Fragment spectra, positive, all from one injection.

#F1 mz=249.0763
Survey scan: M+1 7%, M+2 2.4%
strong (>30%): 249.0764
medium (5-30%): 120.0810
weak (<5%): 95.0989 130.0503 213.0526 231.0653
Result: Neutral losses: H2O to 231.0653. Fragments with one fitting formula: 130.0503 C5H8NO3+. Tentative formulas, best first: C11H15ClN2NaO+, score 0.18. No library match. tR 193 s. Collision energy 32.

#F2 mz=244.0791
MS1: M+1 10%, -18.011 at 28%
strong (>30%): 244.0786 [C8H15NNaO6+ (precursor)]
medium (5-30%): 84.0804 [C5H10N+] 226.0684 [C8H13NNaO5+]
weak (<5%): 70.0650 [C4H8N+] 84.0434 85.0840 105.1096 110.0718 124.0360 [C4H7NNaO2+] 129.1031 130.0865 [C6H12NO2+] 143.0307 [C4H8NaO4+] 164.8992 181.9150 185.9101 229.9274 230.0042 236.9683
Result: Tentative composition C8H15NNaO6+. tR 199 s. Collision energy 32.

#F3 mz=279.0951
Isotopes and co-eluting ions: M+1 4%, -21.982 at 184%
strong (>30%): 279.0947 [C11H16N2NaO5+ (precursor)]
medium (5-30%): 149.0235 [C8H5O3+]
weak (<5%): 70.0648 [C4H8N+] 84.0437 [C4H6NO+] 84.0813 [C5H10N+] 112.1128 [C7H14N+] 147.0533 [C6H8N2NaO+] 180.0982 189.0639 [C8H10N2NaO2+] 208.8829 231.8525
Result: The ion is C11H16N2NaO5+. This scan alone may not settle the call. tR 186 s. Collision energy 32.
Ranked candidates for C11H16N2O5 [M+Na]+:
1-(beta-Ribofuranosyl)-1,4-dihydronicotinamide, NC(=O)C1=CN(C2OC(CO)C(O)C2O)C=CC1 (0.33)
O=C(NC1OC(CO)C(O)C1O)C1C=CC=NC1 (0.09)
C=C1NC(=O)C(C)=CN1C1OC(CO)C(O)C1O (0.06)
something else (0.52)

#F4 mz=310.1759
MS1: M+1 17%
strong (>30%): 70.0652 [C4H8N+] 213.1234 [C10H17N2O3+] 310.1782 [C15H24N3O4+ (precursor)]
medium (5-30%): 84.0439 [C4H6NO+] 98.0604 [C5H8NO+] 116.0707 [C5H10NO2+] 126.0551 [C6H8NO2+] 136.0756 [C8H10NO+] 147.0766 [C5H11N2O3+] 195.1130 [C10H15N2O2+] 292.1190
weak (<5%): 84.0807 [C5H10N+] 130.0500 [C5H8NO3+] 167.1189 [C9H15N2O+] 264.1251
Result: Likely Pro-Pro-Pro, O=C(O)C1CCCN1C(=O)C1CCCN1C(=O)C1CCCN1 or a close isomer (C15H23N3O4, [M+H]+). tR 194 s. Collision energy 32.
Ranked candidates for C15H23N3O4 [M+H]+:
Pro-Pro-Pro, O=C(O)C1CCCN1C(=O)C1CCCN1C(=O)C1CCCN1 (0.76)
something else (0.24)

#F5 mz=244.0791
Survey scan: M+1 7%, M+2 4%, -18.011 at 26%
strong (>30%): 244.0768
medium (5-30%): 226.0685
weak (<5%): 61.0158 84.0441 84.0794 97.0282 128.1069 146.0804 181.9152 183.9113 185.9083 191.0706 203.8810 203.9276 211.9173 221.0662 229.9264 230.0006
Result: Neutral losses: H2O to 226.0685. Fragments with one fitting formula: 84.0441 C4H6NO+. No confident formula. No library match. tR 190 s. Collision energy 32.

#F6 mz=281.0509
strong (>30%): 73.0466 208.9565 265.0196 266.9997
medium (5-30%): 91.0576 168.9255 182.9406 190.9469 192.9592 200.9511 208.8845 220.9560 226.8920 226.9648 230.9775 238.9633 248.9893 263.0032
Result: Reads as metal adduct ion. The spectrum may be mixed. tR 191 s. Collision energy 32.

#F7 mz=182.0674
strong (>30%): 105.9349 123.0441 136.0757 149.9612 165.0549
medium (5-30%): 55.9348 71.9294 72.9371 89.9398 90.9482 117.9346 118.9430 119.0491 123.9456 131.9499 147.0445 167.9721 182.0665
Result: The ion is C6H8N5O2+. This scan alone may not settle the call. Some main peaks are unassigned, so the spectrum may be mixed. The spectrum may be mixed. tR 184 s. Collision energy 32.

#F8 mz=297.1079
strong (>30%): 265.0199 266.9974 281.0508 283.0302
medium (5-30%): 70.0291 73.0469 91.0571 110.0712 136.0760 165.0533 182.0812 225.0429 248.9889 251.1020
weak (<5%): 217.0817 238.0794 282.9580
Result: Reads as siloxane background ion. The spectrum may be mixed. tR 199 s. Collision energy 32.

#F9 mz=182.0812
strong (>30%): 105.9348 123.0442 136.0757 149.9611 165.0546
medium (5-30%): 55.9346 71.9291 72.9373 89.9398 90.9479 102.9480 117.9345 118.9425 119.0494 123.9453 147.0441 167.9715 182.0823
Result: The ion is C9H12NO3+. This scan alone may not settle the call. Some main peaks are unassigned, so the spectrum may be mixed. The spectrum may be mixed. tR 192 s. Collision energy 32.

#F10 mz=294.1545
strong (>30%): 72.0808 [C4H10N+] 129.1022 276.1445 [C12H22NO6+]
medium (5-30%): 55.0547 [C4H7+] 84.0441 [C4H6NO+] 84.0807 [C5H10N+] 86.0963 [C5H12N+] 182.1185 [C10H16NO2+] 200.1292 [C10H18NO3+] 212.1286 [C11H18NO3+] 222.1221 228.1229 [C11H18NO4+] 230.1367 239.1506 240.1341 246.1344 [C11H20NO5+] 258.1328 [C12H20NO5+]
weak (<5%): 132.1012 [C6H14NO2+]
Result: Likely formula C12H23NO7 ([M+H]+, ion C12H24NO7+). The spectrum may be mixed. tR 198 s. Collision energy 32.

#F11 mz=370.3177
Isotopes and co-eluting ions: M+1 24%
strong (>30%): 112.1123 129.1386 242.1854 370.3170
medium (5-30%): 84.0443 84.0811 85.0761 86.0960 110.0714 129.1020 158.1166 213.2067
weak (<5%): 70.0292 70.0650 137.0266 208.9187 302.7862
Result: Fragments with one fitting formula: 129.1386 C7H17N2+, 129.1020 C6H13N2O+, 112.1123 C7H14N+, 110.0714 C5H8N3+, 86.0960 C5H12N+, 85.0761 C4H9N2+, 84.0811 C5H10N+, 84.0443 C4H6NO+, 70.0650 C4H8N+, 70.0292 C3H4NO+. No confident formula. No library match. tR 191 s. Collision energy 32.

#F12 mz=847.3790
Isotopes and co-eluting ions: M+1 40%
strong (>30%): 84.0809 [C5H10N+] 129.1022 [C6H13N2O+] 239.1499 240.1337 [C11H18N3O3+] 847.3802 [C33H55N10O16+ (precursor)]
medium (5-30%): 72.0810 [C4H10N+] 84.0446 [C4H6NO+] 101.0713 [C4H9N2O+] 141.0670 159.0760 [C6H11N2O3+] 187.0717 [C7H11N2O4+] 213.1227 [C10H17N2O3+] 262.1384 272.1235 [C11H18N3O5+] 372.1901 [C16H22N9O2+] 373.1714 390.1984 430.1922
Result: Likely formula C33H54N10O16 ([M+H]+, ion C33H55N10O16+). Likely class: Carboxylic acids and derivatives. tR 180 s. Collision energy 32.

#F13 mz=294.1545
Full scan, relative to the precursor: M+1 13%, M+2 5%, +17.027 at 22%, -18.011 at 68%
strong (>30%): 86.0965 [C5H12N+] 200.1279 [C10H18NO3+] 228.1234 [C11H18NO4+] 276.1446 [C12H22NO6+]
medium (5-30%): 84.0446 [C4H6NO+] 84.0807 [C5H10N+] 110.0723 120.0811 [C8H10N+] 129.1020 132.1020 [C6H14NO2+] 147.0768 182.1180 [C10H16NO2+] 210.1136 [C11H16NO3+] 212.1305 230.1382 [C11H20NO4+] 246.1330 [C11H20NO5+] 258.1345 [C12H20NO5+] 294.1534 [C12H24NO7+ (precursor)]
Result: [M+H]+ of C12H23NO7; a weak lead is CC(C)CC(NC(C=O)C(O)C(O)C(O)CO)C(=O)O or something close to it. tR 194 s. Collision energy 32.

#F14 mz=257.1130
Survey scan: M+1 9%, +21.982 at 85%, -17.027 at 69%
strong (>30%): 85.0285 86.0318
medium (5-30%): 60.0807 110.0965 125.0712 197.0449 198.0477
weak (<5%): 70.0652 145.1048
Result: Neutral losses: C5H8O4 to 125.0712. Fragments with one fitting formula: 125.0712 C6H9N2O+, 110.0965 C7H12N+, 85.0285 C4H5O2+, 60.0807 C3H10N+. No confident formula. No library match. tR 188 s. Collision energy 32.

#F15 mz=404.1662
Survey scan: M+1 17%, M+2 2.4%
strong (>30%): 84.0444 [C4H6NO+] 102.0551 [C4H8NO2+] 185.0921 [C8H13N2O3+] 213.0869 [C9H13N2O4+] 229.1181 [C10H17N2O4+] 257.1129 [C11H17N2O5+] 259.0921 [C10H15N2O6+]
medium (5-30%): 74.0602 [C3H8NO+] 100.0759 [C5H10NO+] 128.0710 [C6H10NO2+] 130.0501 [C5H8NO3+] 142.0864 [C7H12NO2+] 148.0603 [C5H10NO4+] 167.0817 [C8H11N2O2+] 241.0811 [C10H13N2O5+] 277.1037 [C10H17N2O7+] 303.1209 [C15H17N3O4+•] 360.1412 [C14H22N3O8+]
Result: Likely formula C16H25N3O9 ([M+H]+, ion C16H26N3O9+). tR 189 s. Collision energy 32.

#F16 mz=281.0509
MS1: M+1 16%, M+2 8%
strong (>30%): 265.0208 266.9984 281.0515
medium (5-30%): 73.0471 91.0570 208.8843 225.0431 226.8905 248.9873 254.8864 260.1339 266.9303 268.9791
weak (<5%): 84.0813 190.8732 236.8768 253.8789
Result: Reads as siloxane background ion. tR 182 s. Collision energy 32.

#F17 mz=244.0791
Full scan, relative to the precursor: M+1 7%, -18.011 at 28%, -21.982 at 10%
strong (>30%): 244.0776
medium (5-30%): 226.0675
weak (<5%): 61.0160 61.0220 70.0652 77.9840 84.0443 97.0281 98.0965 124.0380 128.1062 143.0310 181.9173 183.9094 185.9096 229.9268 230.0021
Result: Fragments with one fitting formula: 84.0443 C4H6NO+, 70.0652 C4H8N+. No confident formula. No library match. tR 186 s. Collision energy 32.

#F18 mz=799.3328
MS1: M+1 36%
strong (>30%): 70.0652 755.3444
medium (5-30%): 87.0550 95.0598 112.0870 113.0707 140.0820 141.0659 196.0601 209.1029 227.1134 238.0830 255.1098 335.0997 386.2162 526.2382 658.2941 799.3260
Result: Neutral losses: CO2 to 755.3444. Fragments with one fitting formula: 141.0659 C6H9N2O2+, 140.0820 C6H10N3O+, 113.0707 C5H9N2O+, 112.0870 C5H10N3+, 87.0550 C3H7N2O+, 70.0652 C4H8N+. No confident formula. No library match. tR 195 s. Collision energy 32.

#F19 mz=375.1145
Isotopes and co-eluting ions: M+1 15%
strong (>30%): 110.0350 [C4H4N3O+] 128.0457 [C4H6N3O2+] 243.0724 [C8H11N4O5+ from *n1cnc(C(=O)NC(CC(=O)O)C(=O)O)c1N]
medium (5-30%): 84.0813 [C5H10N+] 110.0718 [C5H8N3+] 128.0667 129.1029 [C6H13N2O+] 152.0463 [C6H6N3O2+] 225.0610 375.1161 [C13H19N4O9+ (precursor)]
weak (<5%): 84.0444 [C4H6NO+] 197.0701 [C12H9N2O+]
Result: Likely Nc1c(C(=O)NC(CC(=O)O)C(=O)O)ncn1C1OC(CO)C(O)C1O (C13H18N4O9, [M+H]+). tR 181 s. Collision energy 32.
Ranked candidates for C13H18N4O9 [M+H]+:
Nc1c(C(=O)NC(CC(=O)O)C(=O)O)ncn1C1OC(CO)C(O)C1O (0.73)
something else (0.27)

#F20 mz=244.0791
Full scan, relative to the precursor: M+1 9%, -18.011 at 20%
strong (>30%): 244.0786 [C8H15NNaO6+ (precursor)]
medium (5-30%): 226.0688 [C8H13NNaO5+]
weak (<5%): 53.0341 61.0163 61.0220 70.0654 [C4H8N+] 84.0438 [C4H6NO+] 86.0962 [C5H12N+] 102.0553 [C4H8NO2+] 110.0717 120.0804 143.0309 [C4H8NaO4+] 185.9084 216.0995 221.0666 229.9292
Result: Likely formula C8H15NO6 ([M+Na]+, ion C8H15NNaO6+). This scan alone may not settle the call. tR 194 s. Collision energy 32.
Ranked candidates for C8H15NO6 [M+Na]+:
N-Acetyl-D-Mannosamine, CC(=O)NC(C=O)C(O)C(O)C(O)CO (0.30)
N-acetylglucosamine, CC(=O)NC1C(O)OC(CO)C(O)C1O (0.07)
something else (0.63)

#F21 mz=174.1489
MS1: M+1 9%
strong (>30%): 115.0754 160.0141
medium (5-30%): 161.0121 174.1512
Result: Neutral losses: C3H9N to 115.0754. Fragments with one fitting formula: 115.0754 C6H11O2+. No confident formula. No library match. tR 194 s. Collision energy 32.

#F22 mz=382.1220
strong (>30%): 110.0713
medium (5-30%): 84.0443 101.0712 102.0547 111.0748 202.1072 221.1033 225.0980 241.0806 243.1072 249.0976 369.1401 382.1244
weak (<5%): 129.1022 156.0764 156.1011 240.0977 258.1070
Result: Fragments with one fitting formula: 110.0713 C5H8N3+, 102.0547 C4H8NO2+, 101.0712 C4H9N2O+, 84.0443 C4H6NO+. No confident formula. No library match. The spectrum may be mixed. tR 180 s. Collision energy 32.

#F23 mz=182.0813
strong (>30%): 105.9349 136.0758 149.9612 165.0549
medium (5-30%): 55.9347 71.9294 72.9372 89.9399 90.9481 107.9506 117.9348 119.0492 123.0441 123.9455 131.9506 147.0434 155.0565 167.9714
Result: The ion is C9H12NO3+. This scan alone may not settle the call. Some main peaks are unassigned, so the spectrum may be mixed. The spectrum may be mixed. tR 187 s. Collision energy 32.

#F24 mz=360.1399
strong (>30%): 70.0651 [C4H8N+] 84.0445 [C4H6NO+] 88.0395 [C3H6NO2+] 102.0552 [C4H8NO2+] 116.0706 [C5H10NO2+] 140.0349 [C6H6NO3+] 148.0607 [C5H10NO4+] 175.1187 304.1599
medium (5-30%): 110.0734 112.0872 [C5H10N3+] 114.0552 [C5H8NO2+] 136.0396 [C7H6NO2+] 157.0609 [C6H9N2O3+] 158.0926 [C6H12N3O2+] 213.0881 241.0822 [C10H13N2O5+] 329.1450
Result: Likely formula C14H21N3O8 ([M+H]+, ion C14H22N3O8+). This scan alone may not settle the call. The spectrum may be mixed. tR 180 s. Collision energy 32.
Ranked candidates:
CC(O)C(NC(=O)C1CCC(=O)N1)C(=O)NC(CCC(=O)O)C(=O)O as [M+H]+ (in silico) (0.15)
Glu-Thr-Glu, CC(O)C(NC(=O)C(N)CCC(=O)O)C(=O)NC(CCC(=O)O)C(=O)O as [M+H-H2O]+ (0.05)
something else (0.80)

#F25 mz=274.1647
strong (>30%): 85.0285 [C4H5O2+] 113.0597 [C6H9O2+] 274.1649 [C13H24NO5+ (precursor)]
medium (5-30%): 60.0808 [C3H10N+] 85.0650 [C5H9O+] 120.0807 [C8H10N+] 121.0279 [C7H5O2+] 167.0331 174.0171 197.0461 215.0909 [C10H15O5+] 230.0173 246.0710
weak (<5%): 184.0092
Result: Tentatively the lipid CAR 6:1;O (C13H23NO5, [M+H]+). tR 203 s. Collision energy 32.

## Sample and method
Organism: Homo sapiens
Instrument: Thermo Q Exactive HF-X Orbitrap
Study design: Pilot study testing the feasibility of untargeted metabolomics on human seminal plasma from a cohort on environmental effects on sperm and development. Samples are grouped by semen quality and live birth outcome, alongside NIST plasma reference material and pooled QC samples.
Material: seminal plasma
Clinical group: normal semen quality
Birth outcome: Live birth
Sample: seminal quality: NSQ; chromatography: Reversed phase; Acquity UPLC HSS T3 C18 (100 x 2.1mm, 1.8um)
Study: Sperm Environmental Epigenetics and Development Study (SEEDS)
